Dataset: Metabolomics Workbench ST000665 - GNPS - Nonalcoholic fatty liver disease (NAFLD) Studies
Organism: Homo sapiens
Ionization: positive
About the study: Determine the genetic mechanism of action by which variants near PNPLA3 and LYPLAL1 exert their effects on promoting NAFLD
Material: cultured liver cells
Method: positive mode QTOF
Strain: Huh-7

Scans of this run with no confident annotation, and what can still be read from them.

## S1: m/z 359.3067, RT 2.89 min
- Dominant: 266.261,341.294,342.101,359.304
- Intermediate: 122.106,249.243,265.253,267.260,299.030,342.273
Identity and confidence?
Ion formula probably C21H41O4+. What was isolated is the M+2 isotope of that ion.

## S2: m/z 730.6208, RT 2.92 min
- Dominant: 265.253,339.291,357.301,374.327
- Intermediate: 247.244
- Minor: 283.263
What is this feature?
Likely the lipid MG 18:1 (C21H40O4, [2M+NH4]+). This ion alone may not settle the call.
Peak formulas, by exact mass: 374.327 C21H44NO4+ | 357.301 C21H41O4+ | 339.291 C21H39O3+ | 283.263 C18H35O2+ | 265.253 C18H33O+ | 247.244 C18H31+

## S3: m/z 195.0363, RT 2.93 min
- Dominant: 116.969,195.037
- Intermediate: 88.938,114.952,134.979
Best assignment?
Likely inorganic or metal-containing ion.

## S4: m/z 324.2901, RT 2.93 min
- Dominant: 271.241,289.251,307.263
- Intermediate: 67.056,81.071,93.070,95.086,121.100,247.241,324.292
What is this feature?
Likely the lipid FA 20:3 (C20H34O2, [M+NH4]+).
Peak formulas, by exact mass: 324.292 precursor | 307.263 C20H35O2+ (loss of NH3) | 289.251 C20H33O+ (loss of H2O + NH3) | 247.241 C18H31+ (loss of C2H7NO2) | 95.086 C7H11+ | 93.070 C7H9+ | 81.071 C6H9+

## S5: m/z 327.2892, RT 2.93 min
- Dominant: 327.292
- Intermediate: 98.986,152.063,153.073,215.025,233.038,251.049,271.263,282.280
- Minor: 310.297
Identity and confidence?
Ion formula probably C20H39O3+. This ion alone may not settle the call.

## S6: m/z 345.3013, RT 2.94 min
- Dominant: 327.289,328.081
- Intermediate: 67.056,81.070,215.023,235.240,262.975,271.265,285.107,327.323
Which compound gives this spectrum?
Ion formula probably C20H41O4+.

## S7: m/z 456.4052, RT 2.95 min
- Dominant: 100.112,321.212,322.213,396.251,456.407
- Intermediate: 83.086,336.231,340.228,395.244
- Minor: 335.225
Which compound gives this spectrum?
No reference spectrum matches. Formula: undetermined. Low-mass fragments fit 100.112 C6H14N+, 83.086 C6H11+.

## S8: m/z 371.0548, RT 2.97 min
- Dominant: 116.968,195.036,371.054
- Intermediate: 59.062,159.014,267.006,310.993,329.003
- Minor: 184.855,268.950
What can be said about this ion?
Likely metal adduct ion.

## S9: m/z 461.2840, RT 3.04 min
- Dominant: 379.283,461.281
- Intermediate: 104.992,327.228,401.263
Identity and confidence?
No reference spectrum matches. Ranked ion formulas (unconfirmed): C22H41N2O8+ 0.09. Mass differences fit C2H4O2 to 401.263.

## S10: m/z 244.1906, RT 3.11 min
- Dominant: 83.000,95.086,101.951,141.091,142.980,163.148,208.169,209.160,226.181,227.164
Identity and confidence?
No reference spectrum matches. Ranked ion formulas (unconfirmed): C13H26NO3+ 0.90. If right, neutral C13H25NO3, [M+H]+. If C13H26NO3+: fragment formulas: 227.164 C13H23O3+, 226.181 C13H24NO2+, 208.169 C13H22NO+, 163.148 C12H19+, 141.091 C8H13O2+, 95.086 C7H11+. Mass differences fit NH3 to 227.164, H2O to 226.181, 2 H2O to 208.169.

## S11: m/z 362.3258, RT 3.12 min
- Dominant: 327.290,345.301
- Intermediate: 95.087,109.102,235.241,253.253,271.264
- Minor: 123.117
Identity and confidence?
Likely the lipid MG 17:0 (C20H40O4, [M+NH4]+).
Peak formulas, by exact mass: 345.301 C20H41O4+ (loss of NH3) | 327.290 C20H39O3+ (loss of H2O + NH3) | 271.264 C17H35O2+ (loss of C3H9NO2) | 253.253 C17H33O+ | 235.241 C17H31+ | 123.117 C9H15+ | 109.102 C8H13+ | 95.087 C7H11+

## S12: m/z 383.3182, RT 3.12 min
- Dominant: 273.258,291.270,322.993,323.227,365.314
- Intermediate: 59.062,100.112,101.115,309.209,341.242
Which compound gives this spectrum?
Ion formula probably C23H43O4+. This scan alone may not settle the call.

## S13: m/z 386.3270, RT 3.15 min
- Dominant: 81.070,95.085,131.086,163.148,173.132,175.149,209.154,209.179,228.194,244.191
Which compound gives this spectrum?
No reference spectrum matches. Formula: undetermined. Low-mass fragments fit 163.148 C12H19+, 131.086 C10H11+, 95.085 C7H11+, 81.070 C6H9+.

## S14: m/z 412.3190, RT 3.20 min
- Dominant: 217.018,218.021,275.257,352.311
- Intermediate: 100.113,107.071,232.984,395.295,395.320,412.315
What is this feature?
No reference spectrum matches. Formula: undetermined. Mass differences fit NH3 to 395.295. Low-mass fragments fit 107.071 C4H11O3+, 100.113 C6H14N+.

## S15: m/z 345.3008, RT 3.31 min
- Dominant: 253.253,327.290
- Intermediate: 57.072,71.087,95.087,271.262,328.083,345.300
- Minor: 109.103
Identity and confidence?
A weak lead: MG 17:0, C20H40O4, [M+H]+.
Peak formulas, by exact mass: 345.300 precursor | 327.290 C20H39O3+ (loss of H2O) | 271.262 C17H35O2+ (loss of C3H6O2) | 253.253 C17H33O+ (loss of C3H8O3) | 71.087 C5H11+
